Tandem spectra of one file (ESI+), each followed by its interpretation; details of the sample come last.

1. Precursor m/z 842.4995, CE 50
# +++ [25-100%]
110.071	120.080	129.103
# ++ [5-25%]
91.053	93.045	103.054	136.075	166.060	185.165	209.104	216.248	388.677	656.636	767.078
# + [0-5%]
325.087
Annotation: Fragments with one fitting formula: 136.075 C8H10NO+, 120.080 C8H10N+, 110.071 C5H8N3+, 103.054 C8H7+, 93.045 C5H5N2+. The spectrum may be mixed. Retention time: 14.5 min.

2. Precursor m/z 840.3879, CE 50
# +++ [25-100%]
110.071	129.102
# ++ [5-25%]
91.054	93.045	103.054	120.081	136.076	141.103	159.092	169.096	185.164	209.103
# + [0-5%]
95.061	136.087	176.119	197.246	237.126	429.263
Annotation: Fragments with one fitting formula: 159.092 C10H11N2+, 141.103 C7H13N2O+, 129.102 C6H13N2O+, 120.081 C8H10N+, 110.071 C5H8N3+, 103.054 C8H7+, 93.045 C5H5N2+, 91.054 C7H7+. The spectrum may be mixed. Retention time: 14.5 min.

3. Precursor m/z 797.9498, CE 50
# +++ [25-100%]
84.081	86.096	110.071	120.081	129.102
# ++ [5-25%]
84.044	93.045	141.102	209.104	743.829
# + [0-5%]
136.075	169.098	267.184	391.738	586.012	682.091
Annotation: Fragments with one fitting formula: 141.102 C7H13N2O+, 129.102 C6H13N2O+, 120.081 C8H10N+, 110.071 C5H8N3+, 93.045 C5H5N2+, 86.096 C5H12N+, 84.081 C5H10N+, 84.044 C4H6NO+. The spectrum may be mixed. Retention time: 14.5 min.

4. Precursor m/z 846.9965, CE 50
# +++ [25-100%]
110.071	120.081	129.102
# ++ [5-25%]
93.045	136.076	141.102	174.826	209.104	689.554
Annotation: Fragments with one fitting formula: 141.102 C7H13N2O+, 129.102 C6H13N2O+, 120.081 C8H10N+, 110.071 C5H8N3+, 93.045 C5H5N2+. The spectrum may be mixed. Retention time: 14.5 min.

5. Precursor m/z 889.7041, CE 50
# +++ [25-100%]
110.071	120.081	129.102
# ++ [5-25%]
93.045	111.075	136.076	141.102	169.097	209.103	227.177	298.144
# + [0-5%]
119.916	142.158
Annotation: Fragments with one fitting formula: 169.097 C8H13N2O2+, 141.102 C7H13N2O+, 129.102 C6H13N2O+, 120.081 C8H10N+, 110.071 C5H8N3+, 93.045 C5H5N2+. The spectrum may be mixed. Retention time: 14.5 min.

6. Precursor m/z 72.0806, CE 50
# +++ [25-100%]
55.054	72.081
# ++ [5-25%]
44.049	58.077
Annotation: Likely formula C4H9N ([M+H]+, ion C4H10N+). Retention time: 14.5 min.
Peak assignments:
72.081 = precursor
55.054 = C4H7+ (loss of NH3)
44.049 = C2H6N+ (loss of C2H4)
Chance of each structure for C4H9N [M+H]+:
Pyrrolidine, C1CCNC1 (0.18)
none of these (0.82)

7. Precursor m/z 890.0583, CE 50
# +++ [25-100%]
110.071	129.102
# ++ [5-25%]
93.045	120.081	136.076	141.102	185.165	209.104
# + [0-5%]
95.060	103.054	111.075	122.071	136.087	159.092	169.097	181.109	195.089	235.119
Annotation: Fragments with one fitting formula: 141.102 C7H13N2O+, 136.076 C8H10NO+, 129.102 C6H13N2O+, 120.081 C8H10N+, 110.071 C5H8N3+, 93.045 C5H5N2+. The spectrum may be mixed. Retention time: 14.5 min.

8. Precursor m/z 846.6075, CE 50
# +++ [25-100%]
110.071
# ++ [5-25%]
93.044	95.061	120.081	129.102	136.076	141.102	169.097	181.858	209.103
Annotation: Fragments with one fitting formula: 169.097 C8H13N2O2+, 141.102 C7H13N2O+, 136.076 C8H10NO+, 129.102 C6H13N2O+, 110.071 C5H8N3+, 95.061 C5H7N2+, 93.044 C5H5N2+. The spectrum may be mixed. Retention time: 14.5 min.

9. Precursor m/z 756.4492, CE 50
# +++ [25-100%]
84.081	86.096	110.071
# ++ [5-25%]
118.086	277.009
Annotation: Fragments with one fitting formula: 118.086 C5H12NO2+, 110.071 C5H8N3+, 86.096 C5H12N+, 84.081 C5H10N+. The spectrum may be mixed. Retention time: 14.5 min.

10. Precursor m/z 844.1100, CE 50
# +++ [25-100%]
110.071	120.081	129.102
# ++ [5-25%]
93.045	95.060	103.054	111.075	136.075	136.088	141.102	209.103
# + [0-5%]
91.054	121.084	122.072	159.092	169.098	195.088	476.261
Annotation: Fragments with one fitting formula: 141.102 C7H13N2O+, 136.075 C8H10NO+, 129.102 C6H13N2O+, 120.081 C8H10N+, 110.071 C5H8N3+, 103.054 C8H7+, 95.060 C5H7N2+, 93.045 C5H5N2+. The spectrum may be mixed. Retention time: 14.5 min.

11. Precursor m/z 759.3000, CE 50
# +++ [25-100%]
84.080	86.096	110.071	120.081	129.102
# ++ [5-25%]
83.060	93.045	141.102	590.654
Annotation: Fragments with one fitting formula: 141.102 C7H13N2O+, 129.102 C6H13N2O+, 120.081 C8H10N+, 110.071 C5H8N3+, 93.045 C5H5N2+, 86.096 C5H12N+, 84.080 C5H10N+, 83.060 C4H7N2+. The spectrum may be mixed. Retention time: 14.5 min.

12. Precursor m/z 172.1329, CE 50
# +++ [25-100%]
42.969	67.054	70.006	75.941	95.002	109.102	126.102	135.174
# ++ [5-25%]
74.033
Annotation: Ion formula C9H18NO2+; adduct and structure open. A better scan would help confirm this. Retention time: 14.5 min.
Peak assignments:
109.102 = C8H13+ (loss of CH5NO2)
67.054 = C5H7+ (loss of C4H11NO2)

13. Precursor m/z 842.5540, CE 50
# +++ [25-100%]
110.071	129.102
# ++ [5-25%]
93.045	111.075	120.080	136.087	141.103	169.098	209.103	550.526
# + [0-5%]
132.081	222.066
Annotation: Fragments with one fitting formula: 136.087 C7H10N3+, 129.102 C6H13N2O+, 120.080 C8H10N+, 110.071 C5H8N3+, 93.045 C5H5N2+. The spectrum may be mixed. Retention time: 14.5 min.

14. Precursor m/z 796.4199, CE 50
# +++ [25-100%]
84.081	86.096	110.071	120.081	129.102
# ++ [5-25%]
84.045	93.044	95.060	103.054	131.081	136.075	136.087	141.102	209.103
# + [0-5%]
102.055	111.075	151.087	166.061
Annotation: Fragments with one fitting formula: 141.102 C7H13N2O+, 136.087 C7H10N3+, 136.075 C8H10NO+, 131.081 C5H11N2O2+, 129.102 C6H13N2O+, 120.081 C8H10N+, 110.071 C5H8N3+, 103.054 C8H7+, 95.060 C5H7N2+, 93.044 C5H5N2+, 86.096 C5H12N+, 84.081 C5H10N+, 84.045 C4H6NO+. The spectrum may be mixed. Retention time: 14.5 min.

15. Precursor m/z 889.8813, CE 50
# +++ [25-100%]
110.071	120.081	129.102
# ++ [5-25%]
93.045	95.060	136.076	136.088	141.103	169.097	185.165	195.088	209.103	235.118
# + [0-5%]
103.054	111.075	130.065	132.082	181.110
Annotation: Fragments with one fitting formula: 169.097 C8H13N2O2+, 136.076 C8H10NO+, 129.102 C6H13N2O+, 120.081 C8H10N+, 110.071 C5H8N3+, 95.060 C5H7N2+, 93.045 C5H5N2+. The spectrum may be mixed. Retention time: 14.5 min.

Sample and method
Organism or sample type: Homo sapiens (uninfected)
Acquired on: Thermo Orbitrap Exploris 240
Health: uninfected
Time: 8 h
Material: red blood cells
Treatment: vehicle (DMSO)
Sample: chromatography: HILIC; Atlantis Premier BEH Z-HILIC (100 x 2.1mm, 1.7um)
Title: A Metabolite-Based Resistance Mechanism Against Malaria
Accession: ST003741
